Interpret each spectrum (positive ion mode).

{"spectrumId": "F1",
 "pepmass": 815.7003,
 "ions": [[184.0732, 100, "C5H15NO4P+"]]}
Annotation: Likely formula C47H95N2O6P ([M+H]+, ion C47H96N2O6P+). Likely class: Sphingolipids. (p = 0.89). It comes off at 9.2 min. Collision energy 23.

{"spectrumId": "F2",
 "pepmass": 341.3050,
 "ions": [[341.3050, 100, "precursor"], [173.0959, 8], [99.0805, 6, "C6H11O+"], [202.0785, 6], [71.0855, 5, "C5H11+"], [57.0699, 5, "C4H9+"], [81.0699, 4, "C6H9+"], [85.1012, 4, "C6H13+"], [127.1117, 3, "C8H15O+"], [95.0857, 3, "C7H11+"], [285.2776, 2], [97.1010, 2, "C7H13+"], [267.2678, 1, "C18H35O+ loss of C3H6O2"], [238.1965, 1], [164.1863, 1], [60.0076, 1], [235.9325, 1], [241.0149, 1], [224.9893, 1]]}
Annotation: The ion is C21H41O3+. Possibly formed in the source. (p = 1.00). It comes off at 9.2 min. Collision energy 23.

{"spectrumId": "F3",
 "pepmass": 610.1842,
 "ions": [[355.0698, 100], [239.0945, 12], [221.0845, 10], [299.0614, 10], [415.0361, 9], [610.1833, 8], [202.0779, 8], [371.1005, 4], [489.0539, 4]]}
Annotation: Reads as siloxane background ion. (p = 0.95). It comes off at 9.2 min. Collision energy 23.

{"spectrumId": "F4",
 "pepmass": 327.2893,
 "ions": [[327.2893, 100, "precursor"], [202.0778, 8], [271.2621, 4, "C17H35O2+ loss of C3H4O"], [57.0698, 4, "C4H9+"], [85.1011, 3, "C6H13+"], [97.1010, 3, "C7H13+"], [253.2528, 3, "C17H33O+ loss of C3H6O2"], [71.0855, 2, "C5H11+"], [83.0855, 2, "C6H11+"], [137.1326, 2, "C10H17+"], [57.0333, 2, "C3H5O+"], [109.1010, 2, "C8H13+"], [54.9874, 2], [123.0303, 1], [59.0487, 1, "C3H7O+"]]}
Annotation: Likely formula C20H38O3 ([M+H]+, ion C20H39O3+). (p = 0.75). It comes off at 9.2 min. Collision energy 23.

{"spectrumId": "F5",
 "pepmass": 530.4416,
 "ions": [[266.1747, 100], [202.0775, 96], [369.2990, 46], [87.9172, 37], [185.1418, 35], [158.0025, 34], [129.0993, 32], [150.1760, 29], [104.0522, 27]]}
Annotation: Best ion formula, uncertain: C30H60NO6+. A better scan would help confirm this. It comes off at 9.2 min. Collision energy 23.

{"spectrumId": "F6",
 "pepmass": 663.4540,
 "ions": [[607.3901, 100, "C38H56O4P+ loss of C4H8"], [551.3280, 82, "C34H48O4P+"], [663.4525, 43, "precursor"], [495.2650, 27, "C30H40O4P+"], [380.3518, 11], [381.3551, 10], [202.0778, 6], [608.3971, 5]]}
Annotation: Likely Tris(2,4-di-tert-butylphenyl)phosphate, CC(C)(C)c1ccc(OP(=O)(Oc2ccc(C(C)(C)C)cc2C(C)(C)C)Oc2ccc(C(C)(C)C)cc2C(C)(C)C)c(C(C)(C)C)c1 (C42H63O4P, [M+H]+). Likely class: Organic phosphoric acids and derivatives. (p = 0.78) The spectrum may be mixed. It comes off at 9.2 min. Collision energy 23.
Ranked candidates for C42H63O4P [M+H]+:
Tris(2,4-di-tert-butylphenyl)phosphate, CC(C)(C)c1ccc(OP(=O)(Oc2ccc(C(C)(C)C)cc2C(C)(C)C)Oc2ccc(C(C)(C)C)cc2C(C)(C)C)c(C(C)(C)C)c1: 0.78
not listed: 0.22

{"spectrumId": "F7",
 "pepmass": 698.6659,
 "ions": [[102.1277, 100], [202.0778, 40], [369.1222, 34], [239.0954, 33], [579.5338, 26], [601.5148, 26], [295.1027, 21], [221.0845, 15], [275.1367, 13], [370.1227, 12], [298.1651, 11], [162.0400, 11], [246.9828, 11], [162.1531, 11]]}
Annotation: Best ion formula, uncertain: C43H88NO5+. A better scan would help confirm this. The spectrum may be mixed. It comes off at 9.2 min. Collision energy 23.

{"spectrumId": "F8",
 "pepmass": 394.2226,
 "ions": [[202.0778, 100, "C16H10+•"], [209.1176, 28, "C12H17O3+"], [118.0914, 17]]}
Annotation: Best ion formula, uncertain: C21H32NO6+. This ion alone may not settle the call. (p = 0.75). It comes off at 9.2 min. Collision energy 23.

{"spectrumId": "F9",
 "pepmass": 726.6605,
 "ions": [[102.1277, 100, "C6H16N+"], [202.0779, 44], [78.8901, 11], [126.8523, 11], [99.0784, 10], [77.0984, 10], [300.1323, 10], [120.0067, 9]]}
Annotation: Best ion formula, uncertain: C44H88NO6+. (p = 0.83). It comes off at 9.2 min. Collision energy 23.

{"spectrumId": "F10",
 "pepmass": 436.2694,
 "ions": [[202.0776, 100, "C16H10+•"], [296.7180, 25], [143.9775, 24]]}
Annotation: Best ion formula, uncertain: C24H38NO6+. (p = 0.62). It comes off at 9.2 min. Collision energy 23.

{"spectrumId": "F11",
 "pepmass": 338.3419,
 "ions": [[338.3416, 100, "precursor"], [321.3151, 13, "C22H41O+ loss of NH3"], [202.0775, 6], [303.3041, 5, "C22H39+ loss of H2O + NH3"], [97.1012, 3, "C7H13+"], [111.1167, 2, "C8H15+"], [69.0698, 2, "C5H9+"], [83.0855, 2, "C6H11+"], [128.1068, 2, "C7H14NO+"], [153.1829, 2], [221.9626, 2], [149.1321, 2, "C11H17+"], [170.1535, 2, "C10H20NO+"], [329.3065, 2], [95.0854, 2, "C7H11+"], [163.1485, 1, "C12H19+"], [177.1635, 1, "C13H21+"], [249.2844, 1], [128.0830, 1]]}
Annotation: Tentatively the lipid FA 22:1 amide (C22H43NO, [M+H]+). (p = 0.51). It comes off at 9.2 min. Collision energy 23.

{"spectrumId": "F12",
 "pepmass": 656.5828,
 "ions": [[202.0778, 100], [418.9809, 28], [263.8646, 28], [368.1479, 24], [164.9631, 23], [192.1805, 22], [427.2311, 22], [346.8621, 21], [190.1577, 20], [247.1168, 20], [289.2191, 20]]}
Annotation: Best ion formula, uncertain: C39H78NO6+. A better scan would help confirm this. Much of the strong signal is not assigned to this ion. It comes off at 9.2 min. Collision energy 23.

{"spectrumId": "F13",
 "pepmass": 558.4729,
 "ions": [[397.3311, 100, "C24H45O4+"], [202.0777, 43], [369.2997, 42, "C22H41O4+"], [541.4000, 17], [461.5099, 12], [203.0811, 11], [437.7704, 11], [232.9841, 11], [120.0956, 11]]}
Annotation: Likely formula C32H60O6 ([M+NH4]+, ion C32H64NO6+). (p = 0.96). It comes off at 9.3 min. Collision energy 23.
Ranked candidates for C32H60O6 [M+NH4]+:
2,2-bis(octanoyloxymethyl)butyl decanoate, CCCCCCCCCC(=O)OCC(CC)(COC(=O)CCCCCCC)COC(=O)CCCCCCC: 0.08
not listed: 0.92

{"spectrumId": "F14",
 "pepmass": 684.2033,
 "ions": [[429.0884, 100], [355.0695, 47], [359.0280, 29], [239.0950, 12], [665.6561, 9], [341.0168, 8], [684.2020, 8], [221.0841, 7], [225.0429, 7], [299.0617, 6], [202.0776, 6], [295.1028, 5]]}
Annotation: Reads as siloxane background ion. (p = 0.95). It comes off at 9.3 min. Collision energy 23.

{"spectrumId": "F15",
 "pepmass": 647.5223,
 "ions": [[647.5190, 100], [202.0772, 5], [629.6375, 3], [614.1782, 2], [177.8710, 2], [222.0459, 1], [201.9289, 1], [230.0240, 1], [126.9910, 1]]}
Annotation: The ion is C38H72NaO6+. This ion alone may not settle the call. It comes off at 9.3 min. Collision energy 23.

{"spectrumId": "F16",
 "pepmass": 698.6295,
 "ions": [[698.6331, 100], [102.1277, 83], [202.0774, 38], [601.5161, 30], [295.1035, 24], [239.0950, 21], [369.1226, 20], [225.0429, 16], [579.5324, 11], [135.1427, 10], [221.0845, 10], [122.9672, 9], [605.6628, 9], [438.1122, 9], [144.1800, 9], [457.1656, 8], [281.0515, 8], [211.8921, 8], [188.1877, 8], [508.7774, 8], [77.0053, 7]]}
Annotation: Best ion formula, uncertain: C42H84NO6+. A better scan would help confirm this. It comes off at 9.3 min. Collision energy 23.

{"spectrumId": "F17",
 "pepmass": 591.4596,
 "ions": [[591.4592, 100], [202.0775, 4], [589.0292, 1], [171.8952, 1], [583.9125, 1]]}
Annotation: Best ion formula, uncertain: C34H64NaO6+. A better scan would help confirm this. It comes off at 9.3 min. Collision energy 23.

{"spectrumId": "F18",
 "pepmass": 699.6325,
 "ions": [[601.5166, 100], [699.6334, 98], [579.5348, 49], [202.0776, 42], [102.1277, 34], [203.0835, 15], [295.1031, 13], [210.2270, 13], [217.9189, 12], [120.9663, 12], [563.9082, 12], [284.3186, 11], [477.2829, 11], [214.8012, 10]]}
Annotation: Best ion formula, uncertain: C42H84NO6+. What was isolated is the M+1 isotope of that ion. It comes off at 9.3 min. Collision energy 23.

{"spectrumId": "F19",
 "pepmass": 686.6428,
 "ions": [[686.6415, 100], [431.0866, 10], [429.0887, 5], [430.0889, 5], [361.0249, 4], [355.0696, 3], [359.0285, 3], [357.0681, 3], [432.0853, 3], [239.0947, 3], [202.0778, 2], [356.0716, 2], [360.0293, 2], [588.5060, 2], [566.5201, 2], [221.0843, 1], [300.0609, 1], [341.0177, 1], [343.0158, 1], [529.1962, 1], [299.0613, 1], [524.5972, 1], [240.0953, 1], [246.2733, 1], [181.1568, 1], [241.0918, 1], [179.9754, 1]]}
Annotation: The ion is C43H85NNaO3+. This ion alone may not settle the call. The spectrum may be mixed. It comes off at 9.3 min. Collision energy 23.

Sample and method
Organism: Homo sapiens
Instrument: Thermo Orbitrap Exploris 240
Treatment: HCMV infection (TB40/E-GFP)
Time: 24 hours post infection
Material: cultured fibroblast cells
Strain: HFF-hTERT fibroblasts
Sample: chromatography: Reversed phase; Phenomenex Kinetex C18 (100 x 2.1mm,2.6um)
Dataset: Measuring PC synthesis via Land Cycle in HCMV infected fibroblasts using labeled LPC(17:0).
